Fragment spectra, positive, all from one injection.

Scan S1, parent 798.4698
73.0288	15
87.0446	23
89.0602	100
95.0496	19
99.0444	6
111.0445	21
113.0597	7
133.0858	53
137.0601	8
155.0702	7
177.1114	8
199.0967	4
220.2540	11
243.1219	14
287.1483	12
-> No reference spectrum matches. No confident formula. By mass alone: 155.0702 C8H11O3+, 137.0601 C8H9O2+, 133.0858 C6H13O3+, 113.0597 C6H9O2+, 111.0445 C6H7O2+, 99.0444 C5H7O2+, 95.0496 C6H7O+, 89.0602 C4H9O2+, 87.0446 C4H7O2+, 73.0288 C3H5O2+. RT 230 s.

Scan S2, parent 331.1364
95.0493	4	C6H7O+
109.0649	3	C7H9O+
133.1010	4	C10H13+ (loss of C3H11NaO8)
145.1012	3	C11H13+ (loss of C2H11NaO8)
147.0804	3	C10H11O+ (loss of C3H13NaO7)
151.0751	3	C9H11O2+ (loss of C4H13NaO6)
157.1008	3	C12H13+ (loss of CH11NaO8)
159.0801	5	C11H11O+ (loss of C2H13NaO7)
173.0963	5	C12H13O+ (loss of CH11NaO7)
213.0909	4
225.1271	5
229.1223	4
243.1375	3
253.1219	4
259.1148	11	C10H20NaO6+ (loss of C3H4O2)
273.1313	17	C11H22NaO6+ (loss of C2H2O2)
313.1471	3
331.1349	100	C13H24NaO8+ precursor
-> Likely formula C13H24O8 ([M+Na]+, ion C13H24NaO8+). This ion alone may not settle the call. RT 230 s.

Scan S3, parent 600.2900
74.0969	8
87.0447	8	C4H7O2+
89.0602	100	C4H9O2+
131.0707	5	C6H11O3+
133.0860	62	C6H13O3+
177.1124	17	C8H17O4+
221.1383	5	C10H21O5+
303.3130	5
303.3472	5
503.3066	11	C22H47O12+ (loss of H3NO3S)
-> Tentatively O=S(=O)(O)OCCOCCOCCOCCOCCOCCOCCOCCOCCOCCOCCO (C22H46O15S, [M+NH4]+). RT 230 s.
Possible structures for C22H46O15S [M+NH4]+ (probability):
- O=S(=O)(O)OCCOCCOCCOCCOCCOCCOCCOCCOCCOCCOCCO (64%)
- something else (36%)

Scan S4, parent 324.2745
57.0706	9	C4H9+
59.0499	25	C3H7O+
74.0970	100
87.0447	15	C4H7O2+
89.0601	29	C4H9O2+
99.0804	4	C6H11O+
113.0599	32	C6H9O2+
117.0915	6	C6H13O2+
133.0863	20	C6H13O3+ (loss of C10H25NO2)
217.0864	21
303.3277	6
-> Best ion formula, uncertain: C16H38NO5+. RT 231 s.

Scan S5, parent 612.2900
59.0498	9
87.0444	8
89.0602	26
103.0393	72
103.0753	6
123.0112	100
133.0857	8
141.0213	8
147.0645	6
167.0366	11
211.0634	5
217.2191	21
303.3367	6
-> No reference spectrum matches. No confident formula. By mass alone: 133.0857 C6H13O3+, 103.0753 C5H11O2+, 103.0393 C4H7O3+, 89.0602 C4H9O2+, 87.0444 C4H7O2+. RT 231 s.

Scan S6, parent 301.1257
145.1013	4	C11H13+ (loss of CH9NaO7)
157.0838	4	C6H14NaO3+ (loss of C6H8O4)
157.1019	5	C12H13+ (loss of H9NaO7)
171.1170	4
199.1120	4
213.1270	3
219.0237	10
229.1049	80	C9H18NaO5+ (loss of C3H4O2)
241.1242	3
255.1393	5
301.1252	100	C12H22NaO7+ precursor
-> Likely formula C12H22O7 ([M+Na]+, ion C12H22NaO7+). This ion alone may not settle the call. RT 232 s.

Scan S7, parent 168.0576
56.0502	3	C3H6N+ (loss of C6H5Cl)
69.0703	1	C5H9+ (loss of C4H2ClN)
80.9455	2
91.8785	1
115.0545	10
116.0623	11	C9H8+•
116.9663	6
117.0939	1
132.0816	2	C9H10N+ (loss of HCl)
133.0888	3
139.9825	5
143.0611	2
144.9622	1
151.0308	16	C9H8Cl+ (loss of NH3)
162.9511	1
168.0574	100	C9H11ClN+ precursor
-> Likely formula C9H10ClN ([M+H]+, ion C9H11ClN+). RT 232 s.
Possible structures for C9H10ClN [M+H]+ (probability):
- 1-(4-chlorophenyl)cyclopropan-1-amine, NC1(c2ccc(Cl)cc2)CC1 (21%)
- something else (79%)

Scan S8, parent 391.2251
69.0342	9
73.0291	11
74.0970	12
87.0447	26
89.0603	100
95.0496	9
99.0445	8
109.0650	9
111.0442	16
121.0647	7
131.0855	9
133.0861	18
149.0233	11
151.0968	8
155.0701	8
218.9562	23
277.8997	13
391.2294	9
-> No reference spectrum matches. No confident formula. By mass alone: 155.0701 C8H11O3+, 151.0968 C6H15O4+, 149.0233 C8H5O3+, 133.0861 C6H13O3+, 131.0855 C10H11+, 121.0647 C8H9O+, 111.0442 C6H7O2+, 109.0650 C7H9O+, 99.0445 C5H7O2+, 95.0496 C6H7O+, 89.0603 C4H9O2+. RT 232 s.

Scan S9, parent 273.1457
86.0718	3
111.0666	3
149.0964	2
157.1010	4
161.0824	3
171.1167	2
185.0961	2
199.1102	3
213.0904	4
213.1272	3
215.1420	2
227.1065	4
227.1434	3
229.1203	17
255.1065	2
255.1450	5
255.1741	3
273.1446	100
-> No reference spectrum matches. Formula candidates: C13H17N6O+ (score 0.45, explains 57%). By mass alone: 161.0824 C8H9N4+, 149.0964 C10H13O+, 111.0666 C4H7N4+, 86.0718 C3H8N3+. RT 233 s.

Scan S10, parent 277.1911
85.1017	4	C6H13+ (loss of C10H12N2O2)
94.0656	10	C6H8N+ (loss of C10H17NO2)
147.0918	6	C9H11N2+ (loss of C7H14O2)
148.0756	4	C9H10NO+ (loss of C7H15NO)
175.0867	48	C10H11N2O+ (loss of C6H14O)
176.0706	23	C10H10NO2+ (loss of C6H15N)
193.0972	73	C10H13N2O2+ (loss of C6H12)
277.1909	100	C16H25N2O2+ precursor
-> Likely formula C16H24N2O2 ([M+H]+, ion C16H25N2O2+). RT 233 s.

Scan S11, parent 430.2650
59.0499	8	C3H7O+
74.0970	19
87.0445	19	C4H7O2+
89.0603	33	C4H9O2+
103.0394	100	C4H7O3+
113.0603	5	C6H9O2+
131.0704	7	C6H11O3+
133.0860	14	C6H13O3+
147.0656	9	C6H11O4+
-> Tentatively CCOC(=O)COCCOCCOCCOCCOCCOCCOCCO (C18H36O10, [M+NH4]+). Class: Carboxylic acids and derivatives. RT 235 s.
Possible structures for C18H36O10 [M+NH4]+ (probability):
- CCOC(=O)COCCOCCOCCOCCOCCOCCOCCO (68%)
- COC(=O)CCOCCOCCOCCOCCOCCOCCOCCO (5%)
- something else (27%)

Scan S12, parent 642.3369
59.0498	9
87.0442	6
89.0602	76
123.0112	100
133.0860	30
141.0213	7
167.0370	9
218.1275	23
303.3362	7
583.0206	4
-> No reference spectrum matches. No confident formula. By mass alone: 133.0860 C6H13O3+, 89.0602 C4H9O2+, 87.0442 C4H7O2+. RT 235 s.

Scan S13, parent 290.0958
56.0502	35	C3H6N+
88.0221	32	C3H6NS+
97.0762	13	C5H9N2+ (loss of C9H7NO2S)
116.0167	13	C4H6NOS+ (loss of C10H10N2O)
118.0323	9	C4H8NOS+ (loss of C10H8N2O)
127.0324	8	C5H7N2S+ (loss of C9H9NO2)
129.0482	12	C5H9N2S+ (loss of C9H7NO2)
130.0323	12	C5H8NOS+ (loss of C9H8N2O)
140.0161	21	C6H6NOS+ (loss of C8H10N2O)
141.0657	7	C6H9N2O2+ (loss of C8H7NS)
143.0635	10	C6H11N2S+ (loss of C8H5NO2)
169.0427	15	C7H9N2OS+ (loss of C7H7NO)
171.0583	13	C7H11N2OS+ (loss of C7H5NO)
215.0633	12	C12H11N2S+ (loss of C2H5NO2)
216.1131	37	C12H14N3O+ (loss of C2H2OS)
217.1204	8	C12H15N3O+•
248.0847	14	C12H14N3OS+ (loss of C2H2O)
290.0958	100	C14H16N3O2S+ precursor
-> Tentatively Cc1c(N2CSCC2=O)c(=O)n(-c2ccccc2)n1C (C14H15N3O2S, [M+H]+). RT 235 s.
Possible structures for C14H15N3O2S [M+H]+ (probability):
- Cc1c(N2CSCC2=O)c(=O)n(-c2ccccc2)n1C (60%)
- something else (40%)

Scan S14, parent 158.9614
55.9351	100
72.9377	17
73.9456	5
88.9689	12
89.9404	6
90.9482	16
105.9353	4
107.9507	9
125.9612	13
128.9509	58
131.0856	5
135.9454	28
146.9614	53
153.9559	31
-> Likely inorganic or metal-containing ion. RT 238 s.

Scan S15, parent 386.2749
55.9492	5
57.0705	5	C4H9+
59.0498	40	C3H7O+
74.0970	34
77.0130	4
89.0602	100	C4H9O2+
101.0853	5
103.0755	8	C5H11O2+
123.0806	6	C8H11O+
133.0863	25	C6H13O3+
147.1010	5	C7H15O3+
150.9689	5
177.1119	13	C8H17O4+
219.0313	19
259.1373	5
303.3282	8
326.8929	6
378.8439	6
-> Best ion formula, uncertain: C17H40NO8+. RT 239 s.

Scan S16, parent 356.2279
59.0498	6	C3H7O+
74.0970	13
87.0442	5	C4H7O2+
103.0394	100	C4H7O3+
119.0703	7	C5H11O3+
147.0654	24	C6H11O4+
-> Likely formula C15H30O8 ([M+NH4]+, ion C15H34NO8+). RT 239 s.

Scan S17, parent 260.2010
58.0658	100	C3H8N+ dimethyliminium
121.0650	22	C8H9O+ (loss of C9H17N)
147.0804	11	C10H11O+ (loss of C7H15N)
215.1431	6	C15H19O+ (loss of C2H7N)
218.8611	5
260.2000	5	C17H26NO+ precursor
-> [M+H-H2O]+ of C17H27NO2, probably Venlafaxine, COc1ccc(C(CN(C)C)C2(O)CCCCC2)cc1. Class: Phenol ethers. RT 239 s.
Possible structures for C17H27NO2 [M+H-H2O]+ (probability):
- Venlafaxine, COc1ccc(C(CN(C)C)C2(O)CCCCC2)cc1 (78%)
- COc1cccc(C2(O)CCC(C)CC2CN(C)C)c1 (7%)
- something else (15%)

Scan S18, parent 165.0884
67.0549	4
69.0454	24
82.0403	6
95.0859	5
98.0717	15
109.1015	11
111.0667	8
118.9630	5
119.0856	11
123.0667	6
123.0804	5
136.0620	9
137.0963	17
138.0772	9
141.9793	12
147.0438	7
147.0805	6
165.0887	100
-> Composition C6H9N6+; not identified further. A better scan would help confirm this. RT 242 s.

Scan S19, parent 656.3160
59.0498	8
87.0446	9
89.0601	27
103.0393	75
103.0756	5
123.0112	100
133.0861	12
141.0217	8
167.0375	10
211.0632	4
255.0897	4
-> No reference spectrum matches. No confident formula. By mass alone: 133.0861 C6H13O3+, 103.0756 C5H11O2+, 103.0393 C4H7O3+, 89.0601 C4H9O2+, 87.0446 C4H7O2+. RT 242 s.

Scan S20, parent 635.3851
74.0976	6
87.0447	11	C4H7O2+
89.0602	100	C4H9O2+
133.0861	27	C6H13O3+
140.9854	6
239.2336	5
250.2399	7
379.9786	6
-> [M+H]+ of C28H58O15, probably HO-PEG14-OH, OCCOCCOCCOCCOCCOCCOCCOCCOCCOCCOCCOCCOCCOCCO. Class: Organooxygen compounds. RT 243 s.
Possible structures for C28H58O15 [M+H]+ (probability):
- HO-PEG14-OH, OCCOCCOCCOCCOCCOCCOCCOCCOCCOCCOCCOCCOCCOCCO (80%)
- something else (20%)

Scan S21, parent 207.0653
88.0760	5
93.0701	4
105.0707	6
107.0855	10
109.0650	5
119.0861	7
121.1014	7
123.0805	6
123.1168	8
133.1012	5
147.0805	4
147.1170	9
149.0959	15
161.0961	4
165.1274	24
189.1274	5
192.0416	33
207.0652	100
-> Likely formula C11H10O4 ([M+H]+, ion C11H11O4+). RT 244 s.

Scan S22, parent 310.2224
57.0341	8	C3H5O+
59.0498	100	C3H7O+
69.0705	5	C5H9+
97.0653	10	C6H9O+
101.0599	16	C5H9O2+
103.0757	62	C5H11O2+
115.0756	53	C6H11O2+ (loss of C8H21NO4)
154.0230	22
171.0020	15
172.0340	8
198.0320	5
200.0285	46
-> Likely formula C14H28O6 ([M+NH4]+, ion C14H32NO6+). RT 244 s.

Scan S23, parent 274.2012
57.0705	31	C4H9+
69.0703	14	C5H9+
71.0861	25	C5H11+
74.0972	6	C4H12N+
84.0446	13	C4H6NO+ (loss of C10H22O3)
102.0553	58	C4H8NO2+ (loss of C10H20O2)
110.8739	5
116.0709	86	C5H10NO2+ (loss of C9H18O2)
136.0795	4
160.1210	5
162.0758	18	C6H12NO4+ (loss of C8H16)
214.0883	6
214.1799	100	C12H24NO2+ (loss of C2H4O2)
220.1331	15
228.1018	5
256.0986	5
259.0812	5
274.2008	54	C14H28NO4+ precursor
-> Likely formula C14H27NO4 ([M+H]+, ion C14H28NO4+). Class: Carboxylic acids and derivatives. RT 245 s.

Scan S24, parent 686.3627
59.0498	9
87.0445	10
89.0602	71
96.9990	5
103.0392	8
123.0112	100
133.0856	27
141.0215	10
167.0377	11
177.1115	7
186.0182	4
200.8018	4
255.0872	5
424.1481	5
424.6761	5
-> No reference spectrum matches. No confident formula. By mass alone: 103.0392 C4H7O3+, 89.0602 C4H9O2+, 87.0445 C4H7O2+. RT 246 s.

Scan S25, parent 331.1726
83.0495	6	C5H7O+
109.0652	6	C7H9O+
111.0445	5	C6H7O2+
121.0649	5	C8H9O+
137.0595	5	C8H9O2+ (loss of C6H19NaO5)
151.0755	5	C9H11O2+ (loss of C5H17NaO5)
197.0959	5
215.1064	5
218.7550	10
253.1206	5
259.1517	46	C11H24NaO5+ (loss of C3H4O2)
267.1397	4
271.1331	5
273.1700	5	C14H25O5+ (loss of H3NaO2)
285.1148	4
285.1491	5
313.1487	6
331.1720	100	C14H28NaO7+ precursor
-> Likely formula C14H28O7 ([M+Na]+, ion C14H28NaO7+). This ion alone may not settle the call. RT 246 s.

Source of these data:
Source given for the study: environmental samples
MS platform: Q Exactive HF
Preparation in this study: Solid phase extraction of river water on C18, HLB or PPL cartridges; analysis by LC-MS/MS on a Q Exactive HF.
Extract: PPL solid phase extraction
Material: river water dissolved organic matter
Dataset: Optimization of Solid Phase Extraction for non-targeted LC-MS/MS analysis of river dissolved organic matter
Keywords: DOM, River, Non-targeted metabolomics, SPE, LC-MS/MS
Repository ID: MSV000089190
